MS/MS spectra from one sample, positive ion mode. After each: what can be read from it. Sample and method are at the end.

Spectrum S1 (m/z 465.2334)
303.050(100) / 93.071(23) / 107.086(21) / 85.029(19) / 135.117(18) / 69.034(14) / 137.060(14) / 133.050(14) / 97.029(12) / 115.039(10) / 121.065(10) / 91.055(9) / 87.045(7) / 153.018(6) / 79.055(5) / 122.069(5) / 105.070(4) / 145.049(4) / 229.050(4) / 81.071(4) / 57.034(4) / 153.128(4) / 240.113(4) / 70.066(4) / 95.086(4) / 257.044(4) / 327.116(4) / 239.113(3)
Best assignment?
C21H37O11+; most likely C21H36O11 as [M+H]+. No structure assigned. Estimated probability 0.81. Collision energy 27.5.
Peak formulas, by exact mass: 69.034 C4H5O+ | 79.055 C6H7+ | 85.029 C4H5O2+ | 87.045 C4H7O2+ | 91.055 C7H7+ | 93.071 C7H9+ | 97.029 C5H5O2+ | 105.070 C8H9+ | 107.086 C8H11+ | 115.039 C5H7O3+ | 121.065 C8H9O+ | 133.050 C5H9O4+ | 135.117 C10H15+ | 137.060 C8H9O2+ | 145.049 C6H9O4+ | 153.018 C7H5O4+ | 229.050 C13H9O4+

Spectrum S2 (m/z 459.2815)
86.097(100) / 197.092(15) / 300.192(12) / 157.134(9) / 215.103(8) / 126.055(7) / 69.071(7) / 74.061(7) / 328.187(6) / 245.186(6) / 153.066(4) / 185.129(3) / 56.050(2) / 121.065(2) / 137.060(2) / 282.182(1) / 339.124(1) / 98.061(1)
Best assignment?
C21H39N4O7+; most likely C21H38N4O7 as [M+H]+. No structure assigned. Class: Carboxylic acids and derivatives. Estimated probability 0.86. Collision energy 27.5.
Peak formulas, by exact mass: 69.071 C5H9+ | 74.061 C3H8NO+ | 86.097 C5H12N+ | 126.055 C6H8NO2+ | 157.134 C8H17N2O+ | 197.092 C9H13N2O3+ | 215.103 C9H15N2O4+ | 245.186 C12H25N2O3+ | 300.192 C14H26N3O4+ | 328.187 C15H26N3O5+

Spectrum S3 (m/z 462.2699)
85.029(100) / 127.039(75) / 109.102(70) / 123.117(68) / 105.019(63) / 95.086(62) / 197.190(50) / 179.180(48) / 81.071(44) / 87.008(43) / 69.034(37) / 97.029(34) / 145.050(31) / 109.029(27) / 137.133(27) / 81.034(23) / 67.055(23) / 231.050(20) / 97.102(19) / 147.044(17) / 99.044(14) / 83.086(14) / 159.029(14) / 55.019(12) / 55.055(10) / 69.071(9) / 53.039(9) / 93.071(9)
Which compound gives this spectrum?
C22H40NO9+; most likely C22H36O9 as [M+NH4]+. No structure assigned. Estimated probability 0.78. Collision energy 27.5.
Peak formulas, by exact mass: 53.039 C4H5+ | 55.019 C3H3O+ | 55.055 C4H7+ | 67.055 C5H7+ | 69.034 C4H5O+ | 69.071 C5H9+ | 81.034 C5H5O+ | 81.071 C6H9+ | 83.086 C6H11+ | 85.029 C4H5O2+ | 87.008 C3H3O3+ | 93.071 C7H9+ | 95.086 C7H11+ | 97.029 C5H5O2+ | 97.102 C7H13+ | 99.044 C5H7O2+ | 105.019 C3H5O4+ | 109.029 C6H5O2+ | 109.102 C8H13+ | 123.117 C9H15+ | 127.039 C6H7O3+ | 137.133 C10H17+ | 145.050 C6H9O4+ | 147.044 C9H7O2+ | 159.029 C6H7O5+ | 179.180 C13H23+ | 197.190 C13H25O+ | 231.050 C9H11O7+

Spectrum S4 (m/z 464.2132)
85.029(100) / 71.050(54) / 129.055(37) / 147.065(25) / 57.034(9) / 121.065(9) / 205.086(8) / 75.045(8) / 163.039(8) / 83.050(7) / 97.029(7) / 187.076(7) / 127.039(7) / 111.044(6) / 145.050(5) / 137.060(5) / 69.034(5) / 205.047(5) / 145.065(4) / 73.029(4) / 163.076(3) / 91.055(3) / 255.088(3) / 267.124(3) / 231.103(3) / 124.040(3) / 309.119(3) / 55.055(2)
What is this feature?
[M+NH4]+ of C20H30O11; a weak lead is CC1OC(OCC2OC(OCCc3ccc(O)cc3)C(O)C(O)C2O)C(O)C(O)C1O or something close to it. Class: Organooxygen compounds. Estimated probability 0.51. Collision energy 27.5.
Peak formulas, by exact mass: 57.034 C3H5O+ | 69.034 C4H5O+ | 71.050 C4H7O+ | 75.045 C3H7O2+ | 83.050 C5H7O+ | 85.029 C4H5O2+ | 97.029 C5H5O2+ | 111.044 C6H7O2+ | 121.065 C8H9O+ | 127.039 C6H7O3+ | 129.055 C6H9O3+ | 137.060 C8H9O2+ | 145.050 C6H9O4+ | 145.065 C10H9O+ | 147.065 C6H11O4+ | 163.039 C9H7O3+ | 187.076 C12H11O2+ | 205.086 C12H13O3+
Candidates for C20H30O11 [M+NH4]+, with the chance of each: 0.08 crosatoside B, CC1OC(OC2C(OCCc3ccc(O)cc3)OC(CO)C(O)C2O)C(O)C(O)C1O | 0.07 CC1OC(OCC2OC(Oc3ccc(CCO)cc3)C(O)C(O)C2O)C(O)C(O)C1O | 0.05 CC1OC(OCC2OC(OCCc3ccc(O)cc3)C(O)C(O)C2O)C(O)C(O)C1O | 0.80 something else

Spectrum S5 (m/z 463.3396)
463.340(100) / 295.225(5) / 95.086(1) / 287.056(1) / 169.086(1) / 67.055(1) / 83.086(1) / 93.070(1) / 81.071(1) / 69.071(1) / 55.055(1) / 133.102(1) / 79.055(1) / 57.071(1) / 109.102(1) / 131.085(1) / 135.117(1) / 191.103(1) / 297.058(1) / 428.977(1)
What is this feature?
Small ions: 135.117 C10H15+, 133.102 C10H13+, 95.086 C7H11+, 93.070 C7H9+, 83.086 C6H11+, 81.071 C6H9+, 69.071 C5H9+. Formula candidates: C26H48NaO5+ (score 0.09, explains 55%). Collision energy 27.5.

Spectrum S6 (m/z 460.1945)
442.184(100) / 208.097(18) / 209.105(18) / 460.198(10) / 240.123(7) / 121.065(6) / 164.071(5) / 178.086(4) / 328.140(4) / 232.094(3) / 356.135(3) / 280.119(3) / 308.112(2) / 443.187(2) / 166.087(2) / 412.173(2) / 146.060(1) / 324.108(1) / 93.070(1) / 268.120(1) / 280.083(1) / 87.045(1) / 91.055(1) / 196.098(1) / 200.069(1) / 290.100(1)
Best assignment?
Mass differences fit H2O to 442.184. Formula candidates: C22H31NNaO8+ (score 0.82, explains 92%). Top candidate: [M+Na]+ of C22H31NO8. Assuming C22H31NNaO8+: fragment formulas: 442.184 C22H29NNaO7+, 240.123 C12H18NO4+, 208.097 C11H14NO3+, 164.071 C9H10NO2+, 121.065 C8H9O+. Collision energy 27.5.

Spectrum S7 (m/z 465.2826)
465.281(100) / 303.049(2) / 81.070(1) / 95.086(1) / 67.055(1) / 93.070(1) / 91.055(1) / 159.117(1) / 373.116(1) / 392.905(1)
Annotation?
Small ions: 159.117 C12H15+, 95.086 C7H11+, 93.070 C7H9+, 91.055 C7H7+, 81.070 C6H9+, 67.055 C5H7+. Possible markers: 91.055 (benzyl or tropylium). Collision energy 27.5.

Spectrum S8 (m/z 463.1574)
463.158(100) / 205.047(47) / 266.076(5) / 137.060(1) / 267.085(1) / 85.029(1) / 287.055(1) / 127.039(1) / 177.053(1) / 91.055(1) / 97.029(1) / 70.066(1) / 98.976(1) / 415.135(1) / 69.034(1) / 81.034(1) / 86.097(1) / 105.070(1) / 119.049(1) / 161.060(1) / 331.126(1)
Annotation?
Tentatively COc1cc(C(O)C(CO)Oc2c(OC)cc(C(O)C(O)CO)cc2OC)ccc1O (C21H28O10, [M+Na]+). Estimated probability 0.58. Collision energy 27.5.
Peak formulas, by exact mass: 205.047 C9H10NaO4+ | 463.158 precursor
Candidates for C21H28O10 [M+Na]+, with the chance of each: 0.58 COc1cc(C(O)C(CO)Oc2c(OC)cc(C(O)C(O)CO)cc2OC)ccc1O | 0.42 something else

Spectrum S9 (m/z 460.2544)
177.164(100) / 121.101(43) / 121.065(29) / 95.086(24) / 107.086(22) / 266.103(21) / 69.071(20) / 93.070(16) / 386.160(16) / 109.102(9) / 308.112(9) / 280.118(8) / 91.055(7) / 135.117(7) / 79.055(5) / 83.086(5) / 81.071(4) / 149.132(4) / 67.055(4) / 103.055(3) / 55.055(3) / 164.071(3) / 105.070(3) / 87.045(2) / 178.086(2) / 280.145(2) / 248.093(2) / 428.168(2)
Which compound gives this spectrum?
Small ions: 135.117 C10H15+, 121.101 C9H13+, 121.065 C8H9O+, 109.102 C8H13+, 107.086 C8H11+, 95.086 C7H11+, 93.070 C7H9+, 91.055 C7H7+. Collision energy 27.5.

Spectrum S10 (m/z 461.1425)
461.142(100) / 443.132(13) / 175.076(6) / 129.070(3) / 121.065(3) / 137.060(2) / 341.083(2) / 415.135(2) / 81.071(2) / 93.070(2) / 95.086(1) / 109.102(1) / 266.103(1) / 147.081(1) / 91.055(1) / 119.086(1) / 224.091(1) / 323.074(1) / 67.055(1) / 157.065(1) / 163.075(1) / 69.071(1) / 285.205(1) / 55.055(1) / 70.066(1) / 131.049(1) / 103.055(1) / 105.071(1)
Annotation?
Tentative composition C21H26NaO10+. Estimated probability 0.83. Collision energy 27.5.
Peak formulas, by exact mass: 55.055 C4H7+ | 67.055 C5H7+ | 69.071 C5H9+ | 81.071 C6H9+ | 91.055 C7H7+ | 93.070 C7H9+ | 95.086 C7H11+ | 103.055 C8H7+ | 105.071 C8H9+ | 109.102 C8H13+ | 119.086 C9H11+ | 121.065 C8H9O+ | 129.070 C10H9+ | 131.049 C9H7O+ | 137.060 C8H9O2+ | 147.081 C10H11O+ | 157.065 C11H9O+ | 163.075 C10H11O2+ | 175.076 C11H11O2+ | 323.074 C13H16NaO8+ | 443.132 C21H24NaO9+ (loss of H2O) | 461.142 precursor

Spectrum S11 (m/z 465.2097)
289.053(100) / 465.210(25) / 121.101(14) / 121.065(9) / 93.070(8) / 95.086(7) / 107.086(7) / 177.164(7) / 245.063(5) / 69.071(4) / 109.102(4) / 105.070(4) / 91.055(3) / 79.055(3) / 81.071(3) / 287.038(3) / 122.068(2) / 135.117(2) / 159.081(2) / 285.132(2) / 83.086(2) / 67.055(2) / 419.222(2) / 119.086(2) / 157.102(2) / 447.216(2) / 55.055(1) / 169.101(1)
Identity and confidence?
Small ions: 121.101 C9H13+, 121.065 C8H9O+, 107.086 C8H11+, 95.086 C7H11+, 93.070 C7H9+. Formula candidates: C22H34NaO9+ (score 0.30, explains 86%). Collision energy 27.5.

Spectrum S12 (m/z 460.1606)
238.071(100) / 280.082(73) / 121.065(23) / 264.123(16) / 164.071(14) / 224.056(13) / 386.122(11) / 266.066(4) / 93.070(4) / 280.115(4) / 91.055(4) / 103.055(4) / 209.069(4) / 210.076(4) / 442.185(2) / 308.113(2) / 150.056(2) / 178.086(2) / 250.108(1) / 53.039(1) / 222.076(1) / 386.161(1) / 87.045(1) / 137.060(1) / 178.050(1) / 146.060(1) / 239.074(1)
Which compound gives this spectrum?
Tentative composition C23H26NO9+. Estimated probability 0.69. Collision energy 27.5.
Peak formulas, by exact mass: 121.065 C8H9O+ | 164.071 C9H10NO2+ | 224.056 C10H10NO5+ | 238.071 C11H12NO5+ | 264.123 C14H18NO4+ | 266.066 C12H12NO6+ | 280.082 C13H14NO6+

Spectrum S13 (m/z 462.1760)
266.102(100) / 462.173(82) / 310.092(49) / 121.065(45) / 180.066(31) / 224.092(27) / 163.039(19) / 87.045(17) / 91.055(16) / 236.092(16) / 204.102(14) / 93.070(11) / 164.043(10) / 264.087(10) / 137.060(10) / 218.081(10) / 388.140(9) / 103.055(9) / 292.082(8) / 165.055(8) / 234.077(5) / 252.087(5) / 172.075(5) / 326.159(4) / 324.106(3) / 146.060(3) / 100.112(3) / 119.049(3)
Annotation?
Formula candidates: C23H28NO9+ (score 0.87, explains 92%). Assuming C23H28NO9+: assigned ions: 388.140 C20H22NO7+, 310.092 C14H16NO7+, 292.082 C14H14NO6+, 266.102 C13H16NO5+, 264.087 C13H14NO5+, 252.087 C12H14NO5+, 236.092 C12H14NO4+, 234.077 C12H12NO4+, 224.092 C11H14NO4+, 218.081 C12H12NO3+, 204.102 C12H14NO2+, 180.066 C9H10NO3+, 172.075 C11H10NO+, 165.055 C9H9O3+, 163.039 C9H7O3+, 137.060 C8H9O2+, 121.065 C8H9O+, 103.055 C8H7+, 93.070 C7H9+, 91.055 C7H7+, 87.045 C4H7O2+. Collision energy 27.5.

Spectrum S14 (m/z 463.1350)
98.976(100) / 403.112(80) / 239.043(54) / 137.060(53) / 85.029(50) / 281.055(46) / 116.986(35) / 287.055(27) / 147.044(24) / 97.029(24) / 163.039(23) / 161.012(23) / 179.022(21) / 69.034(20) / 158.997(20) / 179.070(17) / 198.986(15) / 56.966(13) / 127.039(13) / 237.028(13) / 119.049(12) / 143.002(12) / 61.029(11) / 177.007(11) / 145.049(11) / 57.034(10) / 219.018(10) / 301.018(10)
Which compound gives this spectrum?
Small ions: 127.039 C6H7O3+, 97.029 C5H5O2+, 85.029 C4H5O2+. Collision energy 27.5.

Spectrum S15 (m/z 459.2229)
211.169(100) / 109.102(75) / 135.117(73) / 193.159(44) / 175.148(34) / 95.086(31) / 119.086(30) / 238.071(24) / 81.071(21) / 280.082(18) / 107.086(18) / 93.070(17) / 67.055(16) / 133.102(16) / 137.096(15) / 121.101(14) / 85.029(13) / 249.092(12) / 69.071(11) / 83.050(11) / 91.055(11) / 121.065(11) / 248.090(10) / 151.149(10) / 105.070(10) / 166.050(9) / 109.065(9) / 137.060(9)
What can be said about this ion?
[M+H]+ of C22H34O10; a weak lead is CC1=CC(=O)CC(C)(C)C1CCC(C)OC1OC(COC(=O)CC(=O)O)C(O)C(O)C1O or something close to it. Class: Fatty Acyls. Estimated probability 0.66. Collision energy 27.5.
Peak formulas, by exact mass: 67.055 C5H7+ | 69.071 C5H9+ | 81.071 C6H9+ | 83.050 C5H7O+ | 85.029 C4H5O2+ | 91.055 C7H7+ | 93.070 C7H9+ | 95.086 C7H11+ | 105.070 C8H9+ | 107.086 C8H11+ | 109.065 C7H9O+ | 109.102 C8H13+ | 119.086 C9H11+ | 121.065 C8H9O+ | 121.101 C9H13+ | 133.102 C10H13+ | 135.117 C10H15+ | 137.060 C8H9O2+ | 137.096 C9H13O+ | 151.149 C11H19+ | 175.148 C13H19+ | 193.159 C13H21O+ | 211.169 C13H23O2+ | 249.092 C17H13O2+
Candidates for C22H34O10 [M+H]+, with the chance of each: 0.66 CC1=CC(=O)CC(C)(C)C1CCC(C)OC1OC(COC(=O)CC(=O)O)C(O)C(O)C1O | 0.34 something else

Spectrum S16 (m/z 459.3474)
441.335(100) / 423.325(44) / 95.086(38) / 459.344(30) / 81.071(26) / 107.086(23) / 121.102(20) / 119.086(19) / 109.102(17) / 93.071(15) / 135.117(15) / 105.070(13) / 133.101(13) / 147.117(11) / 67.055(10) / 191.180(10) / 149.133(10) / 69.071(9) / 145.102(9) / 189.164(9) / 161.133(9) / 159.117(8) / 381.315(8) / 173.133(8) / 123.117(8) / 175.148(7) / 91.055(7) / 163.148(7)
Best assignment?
C29H47O4+; most likely C29H46O4 as [M+H]+. No structure assigned. Class: Prenol lipids. Estimated probability 0.78. Collision energy 27.5.
Peak formulas, by exact mass: 67.055 C5H7+ | 69.071 C5H9+ | 81.071 C6H9+ | 91.055 C7H7+ | 93.071 C7H9+ | 95.086 C7H11+ | 105.070 C8H9+ | 107.086 C8H11+ | 109.102 C8H13+ | 119.086 C9H11+ | 121.102 C9H13+ | 123.117 C9H15+ | 133.101 C10H13+ | 135.117 C10H15+ | 145.102 C11H13+ | 147.117 C11H15+ | 149.133 C11H17+ | 159.117 C12H15+ | 161.133 C12H17+ | 163.148 C12H19+ | 173.133 C13H17+ | 175.148 C13H19+ | 189.164 C14H21+ | 191.180 C14H23+ | 459.344 precursor

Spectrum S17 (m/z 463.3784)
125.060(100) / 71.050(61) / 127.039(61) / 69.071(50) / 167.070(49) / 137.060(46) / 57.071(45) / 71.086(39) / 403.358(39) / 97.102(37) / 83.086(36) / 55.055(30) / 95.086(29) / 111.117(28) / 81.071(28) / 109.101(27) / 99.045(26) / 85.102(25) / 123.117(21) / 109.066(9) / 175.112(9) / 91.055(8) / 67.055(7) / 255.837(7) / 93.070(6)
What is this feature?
C29H51O4+; most likely C29H50O4 as [M+H]+. No structure assigned. Estimated probability 0.85. Collision energy 27.5.
Peak formulas, by exact mass: 55.055 C4H7+ | 57.071 C4H9+ | 67.055 C5H7+ | 69.071 C5H9+ | 71.050 C4H7O+ | 71.086 C5H11+ | 81.071 C6H9+ | 83.086 C6H11+ | 85.102 C6H13+ | 91.055 C7H7+ | 93.070 C7H9+ | 95.086 C7H11+ | 97.102 C7H13+ | 99.045 C5H7O2+ | 109.066 C7H9O+ | 109.101 C8H13+ | 111.117 C8H15+ | 123.117 C9H15+ | 125.060 C7H9O2+ | 127.039 C6H7O3+ | 137.060 C8H9O2+ | 167.070 C9H11O3+ | 175.112 C12H15O+ | 403.358 C27H47O2+ (loss of C2H4O2)
Candidates for C29H50O4 [M+H]+, with the chance of each: 0.25 Alpha-Tocospiro A, CC(=O)C1(O)C(C)=C(C)C(=O)C12CCC(C)(CCCC(C)CCCC(C)CCCC(C)C)O2 | 0.18 CC(=O)C12OC(C)(CCCC(C)CCCC(C)CCCC(C)C)CCC1(O)C(=O)C(C)=C2C | 0.15 CC1=C(C)C(=O)C2(CCC(C)(O)CCCC(C)CCCC(C)CCCC(C)C)OC2(C)C1=O | 0.42 something else

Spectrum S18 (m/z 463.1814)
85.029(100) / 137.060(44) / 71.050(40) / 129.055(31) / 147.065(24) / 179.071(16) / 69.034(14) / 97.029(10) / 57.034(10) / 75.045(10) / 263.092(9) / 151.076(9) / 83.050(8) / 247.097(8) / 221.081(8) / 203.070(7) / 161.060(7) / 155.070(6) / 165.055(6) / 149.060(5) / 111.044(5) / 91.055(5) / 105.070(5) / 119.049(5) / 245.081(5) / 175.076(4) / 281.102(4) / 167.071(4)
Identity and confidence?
Likely Forsythoside E, CC1OC(OCC2OC(OCCc3ccc(O)c(O)c3)C(O)C(O)C2O)C(O)C(O)C1O or a close isomer (C20H30O12, [M+H]+). Class: Organooxygen compounds. Estimated probability 0.84. Collision energy 27.5.
Peak formulas, by exact mass: 57.034 C3H5O+ | 69.034 C4H5O+ | 71.050 C4H7O+ | 75.045 C3H7O2+ | 83.050 C5H7O+ | 85.029 C4H5O2+ | 91.055 C7H7+ | 97.029 C5H5O2+ | 105.070 C8H9+ | 111.044 C6H7O2+ | 119.049 C8H7O+ | 129.055 C6H9O3+ | 137.060 C8H9O2+ | 147.065 C6H11O4+ | 149.060 C9H9O2+ | 151.076 C9H11O2+ | 155.070 C8H11O3+ | 161.060 C10H9O2+ | 165.055 C9H9O3+ | 167.071 C9H11O3+ | 175.076 C11H11O2+ | 179.071 C10H11O3+ | 203.070 C12H11O3+ | 221.081 C12H13O4+ | 245.081 C14H13O4+ | 247.097 C14H15O4+ | 281.102 C14H17O6+

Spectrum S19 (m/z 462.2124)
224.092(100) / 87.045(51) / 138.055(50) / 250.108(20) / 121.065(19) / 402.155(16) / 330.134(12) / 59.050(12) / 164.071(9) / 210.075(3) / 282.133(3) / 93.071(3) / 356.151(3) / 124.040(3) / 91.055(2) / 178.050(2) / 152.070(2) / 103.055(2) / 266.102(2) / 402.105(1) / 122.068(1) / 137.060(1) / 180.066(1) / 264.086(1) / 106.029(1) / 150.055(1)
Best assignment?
C24H32NO8+; most likely C24H31NO8 as [M+H]+. No structure assigned. Estimated probability 0.78. Collision energy 27.5.
Peak formulas, by exact mass: 59.050 C3H7O+ | 87.045 C4H7O2+ | 121.065 C8H9O+ | 138.055 C7H8NO2+ | 164.071 C9H10NO2+ | 224.092 C11H14NO4+ | 250.108 C13H16NO4+ | 330.134 C18H20NO5+ | 402.155 C21H24NO7+ (loss of C3H8O)

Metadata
Organism listed for the study: Osmanthus fragrans
Instrument: Q Exactive
Title: Reference metabolome of Osmanthus fragrans, several tissues, redundant spectra removed
